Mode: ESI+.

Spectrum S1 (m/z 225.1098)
71.0493 <2> = C4H7O+, 81.0701 <1> = C6H9+, 87.0439 <1> = C4H7O2+, 93.0700 <2> = C7H9+, 95.0491 <4> = C6H7O+, 97.0647 <2> = C6H9O+, 99.0439 <2> = C5H7O2+, 109.0648 <3> = C7H9O+, 119.0855 <1> = C9H11+, 121.0648 <2> = C8H9O+, 123.0438 <1> = C7H7O2+, 123.0802 <3>, 125.0596 <4> = C7H9O2+, 137.0598 <2> = C8H9O2+ (C2H9NaO2 lost), 137.0959 <2> = C9H13O+ (CH5NaO3 lost), 147.0802 <2> = C10H11O+ (H7NaO3 lost), 161.0960 <2>, 165.0539 <2>, 165.0909 <3> = C10H13O2+ (H5NaO2 lost), 167.0703 <2>, 179.0700 <5>, 179.1060 <2>, 203.0225 <4>, 206.0782 <2>, 207.0640 <2>, 207.0999 <4> = C10H16NaO3+ (H2O lost), 221.0336 <2>, 225.1097 <100> = C10H18NaO4+ precursor
Interpretation: Likely formula C10H18O4 ([M+Na]+, ion C10H18NaO4+). A better scan would help confirm this. Observed at 0.8 min.

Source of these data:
Organism: Homo sapiens
Acquired on: Q Exactive
Study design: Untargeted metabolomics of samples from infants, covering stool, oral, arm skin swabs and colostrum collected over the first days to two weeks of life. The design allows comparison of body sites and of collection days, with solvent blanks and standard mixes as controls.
Extract: ethanol-water (9:1)
Method: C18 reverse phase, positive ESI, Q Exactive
Material: oral cavity swab
Time: day 2
Accession: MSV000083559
